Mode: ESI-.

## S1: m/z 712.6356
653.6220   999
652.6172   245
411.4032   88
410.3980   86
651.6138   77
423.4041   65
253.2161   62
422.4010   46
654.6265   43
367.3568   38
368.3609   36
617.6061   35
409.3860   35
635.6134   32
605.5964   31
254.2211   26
Ion formula probably C43H84NO6-. The selected precursor is its M+2 isotope peak. It comes off at 18.3 min. CE 30.

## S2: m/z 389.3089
59.0138   999 [C2H3O2-]
87.0087   37
79.6964   30
55.3636   26
Ion formula probably C22H45O3S-. A better scan would help confirm this. Confidence 0.71. It comes off at 18.3 min. CE 30.

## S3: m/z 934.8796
650.6090   999 [C41H80NO4-]
651.6099   156
408.3828   75
283.2646   73 [C18H35O2-]
602.5915   62
254.2504   48
632.5981   38
337.3510   37
424.3817   29
383.3540   29
283.1908   21
Ion formula probably C59H116NO6-. Confidence 0.82. It comes off at 18.3 min. CE 30.

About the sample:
MS platform: Thermo Orbitrap ID-X Tribrid
Preparation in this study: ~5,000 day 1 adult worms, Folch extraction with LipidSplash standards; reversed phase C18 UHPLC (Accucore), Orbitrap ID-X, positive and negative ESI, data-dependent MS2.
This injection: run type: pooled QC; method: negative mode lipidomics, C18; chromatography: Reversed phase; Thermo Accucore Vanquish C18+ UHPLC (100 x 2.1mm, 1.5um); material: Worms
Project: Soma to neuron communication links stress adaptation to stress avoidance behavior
